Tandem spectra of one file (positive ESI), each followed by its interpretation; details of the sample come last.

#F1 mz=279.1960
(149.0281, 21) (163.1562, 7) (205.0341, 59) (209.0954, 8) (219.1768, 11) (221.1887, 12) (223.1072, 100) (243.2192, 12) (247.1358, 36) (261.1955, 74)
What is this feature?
Precursor loses HCl to 243.2192, C2H4O2 to 219.1768. Low-mass fragments fit 163.1562 C6H19N4O+. Retention 11.5 min.

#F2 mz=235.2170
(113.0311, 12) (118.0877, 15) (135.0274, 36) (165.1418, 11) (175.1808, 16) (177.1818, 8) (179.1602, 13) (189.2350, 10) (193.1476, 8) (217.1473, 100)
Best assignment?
Unknown. Retention 11.3 min.

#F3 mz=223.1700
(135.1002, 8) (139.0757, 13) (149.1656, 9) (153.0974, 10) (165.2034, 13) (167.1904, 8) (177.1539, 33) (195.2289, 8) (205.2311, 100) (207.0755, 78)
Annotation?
Likely siloxane background ion. A better scan would help confirm this. Confidence 0.93. Retention 12.6 min.

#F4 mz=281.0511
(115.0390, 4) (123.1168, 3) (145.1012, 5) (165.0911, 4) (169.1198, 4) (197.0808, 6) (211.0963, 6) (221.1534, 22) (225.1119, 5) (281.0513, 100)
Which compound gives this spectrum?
Unknown. Retention 12.1 min.

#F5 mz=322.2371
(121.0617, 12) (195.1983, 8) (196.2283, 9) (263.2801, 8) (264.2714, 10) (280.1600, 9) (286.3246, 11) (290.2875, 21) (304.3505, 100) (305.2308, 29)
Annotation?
Ion formula probably C19H32NO3+. A better scan would help confirm this. Retention 12.0 min.

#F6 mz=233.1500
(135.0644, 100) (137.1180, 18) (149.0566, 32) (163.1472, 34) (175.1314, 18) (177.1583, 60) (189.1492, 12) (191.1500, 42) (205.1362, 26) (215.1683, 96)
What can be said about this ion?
Ion formula probably C13H22NaO2+. Another ion of the same compound would help confirm this. Some main peaks are unassigned, so the spectrum may be mixed. Retention 12.1 min.

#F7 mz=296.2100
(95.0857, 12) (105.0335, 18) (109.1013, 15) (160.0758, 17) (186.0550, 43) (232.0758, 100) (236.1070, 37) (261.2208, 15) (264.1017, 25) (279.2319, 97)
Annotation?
Low-mass fragments fit 109.1013 C8H13+, 95.0857 C7H11+. Retention 12.0 min.

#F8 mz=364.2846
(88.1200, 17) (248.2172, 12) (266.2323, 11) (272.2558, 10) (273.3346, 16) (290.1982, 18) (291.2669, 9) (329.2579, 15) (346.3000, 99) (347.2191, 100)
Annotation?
Ion formula C22H38NO3+; adduct and structure open. A better scan would help confirm this. Some main peaks are unassigned, so the spectrum may be mixed. Retention 11.6 min.

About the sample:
Species: Homo sapiens
Instrument: LTQ Orbitrap Velos
Preparation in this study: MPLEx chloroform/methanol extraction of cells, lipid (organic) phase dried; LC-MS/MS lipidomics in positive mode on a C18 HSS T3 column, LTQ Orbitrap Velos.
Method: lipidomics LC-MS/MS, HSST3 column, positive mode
Treatment: icMERS-CoV infection
Material: primary lung fibroblasts
Time: 12 h
Dataset: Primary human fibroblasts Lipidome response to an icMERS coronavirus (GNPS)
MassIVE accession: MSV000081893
